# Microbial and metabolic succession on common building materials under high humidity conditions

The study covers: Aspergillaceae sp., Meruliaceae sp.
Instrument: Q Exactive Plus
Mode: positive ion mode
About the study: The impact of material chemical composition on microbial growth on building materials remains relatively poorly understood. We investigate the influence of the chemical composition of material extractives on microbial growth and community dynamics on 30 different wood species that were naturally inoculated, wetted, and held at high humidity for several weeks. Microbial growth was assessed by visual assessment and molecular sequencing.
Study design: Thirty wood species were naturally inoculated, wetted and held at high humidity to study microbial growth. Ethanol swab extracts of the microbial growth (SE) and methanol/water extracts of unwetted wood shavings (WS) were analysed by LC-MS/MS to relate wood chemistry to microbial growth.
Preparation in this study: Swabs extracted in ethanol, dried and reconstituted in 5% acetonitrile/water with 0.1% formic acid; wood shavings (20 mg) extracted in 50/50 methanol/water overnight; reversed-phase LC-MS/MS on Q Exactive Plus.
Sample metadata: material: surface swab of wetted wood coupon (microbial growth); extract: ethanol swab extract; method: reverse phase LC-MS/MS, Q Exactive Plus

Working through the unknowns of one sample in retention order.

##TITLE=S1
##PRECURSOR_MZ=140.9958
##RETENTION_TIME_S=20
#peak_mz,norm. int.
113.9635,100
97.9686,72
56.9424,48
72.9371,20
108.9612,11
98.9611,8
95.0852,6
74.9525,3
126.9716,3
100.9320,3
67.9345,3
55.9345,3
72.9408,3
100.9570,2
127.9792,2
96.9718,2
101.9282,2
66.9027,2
Reads as inorganic or metal-containing ion.

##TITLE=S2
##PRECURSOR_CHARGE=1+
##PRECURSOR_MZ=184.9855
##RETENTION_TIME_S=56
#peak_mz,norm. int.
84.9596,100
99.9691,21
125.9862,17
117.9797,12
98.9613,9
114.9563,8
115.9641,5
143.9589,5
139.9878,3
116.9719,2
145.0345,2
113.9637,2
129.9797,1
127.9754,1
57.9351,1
Reads as inorganic or metal-containing ion.

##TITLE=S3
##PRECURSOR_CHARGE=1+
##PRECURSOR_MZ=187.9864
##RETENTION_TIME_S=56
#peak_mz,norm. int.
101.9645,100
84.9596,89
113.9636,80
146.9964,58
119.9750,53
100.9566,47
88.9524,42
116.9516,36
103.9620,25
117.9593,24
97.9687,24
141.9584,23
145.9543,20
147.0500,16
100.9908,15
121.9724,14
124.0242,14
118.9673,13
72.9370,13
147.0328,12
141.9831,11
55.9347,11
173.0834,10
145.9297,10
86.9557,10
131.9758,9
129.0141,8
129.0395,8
Reads as inorganic or metal-containing ion.

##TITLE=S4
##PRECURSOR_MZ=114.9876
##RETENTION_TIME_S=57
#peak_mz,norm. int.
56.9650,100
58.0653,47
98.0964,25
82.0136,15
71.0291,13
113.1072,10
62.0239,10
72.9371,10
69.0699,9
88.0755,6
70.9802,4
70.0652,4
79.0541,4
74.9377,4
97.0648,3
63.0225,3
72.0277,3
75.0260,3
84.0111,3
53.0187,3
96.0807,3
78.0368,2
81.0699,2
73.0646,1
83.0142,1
No formula scored well. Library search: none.

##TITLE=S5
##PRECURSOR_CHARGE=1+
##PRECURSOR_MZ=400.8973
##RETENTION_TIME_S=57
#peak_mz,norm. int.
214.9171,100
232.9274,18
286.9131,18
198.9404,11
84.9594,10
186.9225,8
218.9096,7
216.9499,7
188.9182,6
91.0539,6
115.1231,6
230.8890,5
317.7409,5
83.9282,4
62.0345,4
Reads as inorganic or metal-containing ion.

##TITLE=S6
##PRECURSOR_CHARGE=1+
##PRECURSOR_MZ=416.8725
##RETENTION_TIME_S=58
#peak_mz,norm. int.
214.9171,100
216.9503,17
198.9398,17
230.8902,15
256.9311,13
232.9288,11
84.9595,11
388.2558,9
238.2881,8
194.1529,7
Reads as inorganic or metal-containing ion.

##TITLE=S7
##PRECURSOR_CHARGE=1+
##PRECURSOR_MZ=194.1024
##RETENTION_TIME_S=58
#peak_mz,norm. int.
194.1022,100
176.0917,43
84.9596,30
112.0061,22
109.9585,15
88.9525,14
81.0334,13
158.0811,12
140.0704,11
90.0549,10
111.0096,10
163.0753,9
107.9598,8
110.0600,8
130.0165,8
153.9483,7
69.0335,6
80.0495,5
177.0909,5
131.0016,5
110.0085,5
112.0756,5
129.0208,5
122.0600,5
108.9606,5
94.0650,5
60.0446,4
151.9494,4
Ion formula probably C7H16NO5+.

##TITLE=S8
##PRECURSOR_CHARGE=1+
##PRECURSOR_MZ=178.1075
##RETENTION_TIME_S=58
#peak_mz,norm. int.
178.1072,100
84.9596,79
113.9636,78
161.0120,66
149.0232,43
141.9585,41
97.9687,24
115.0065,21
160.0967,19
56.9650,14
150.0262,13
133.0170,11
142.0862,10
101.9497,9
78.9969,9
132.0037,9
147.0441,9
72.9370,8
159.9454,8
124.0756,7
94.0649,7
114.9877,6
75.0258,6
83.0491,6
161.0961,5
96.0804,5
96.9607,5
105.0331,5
Ion C7H16NO4+, likely [M+H]+ of C7H15NO4; structure open. Much of the strong signal is not assigned to this ion.
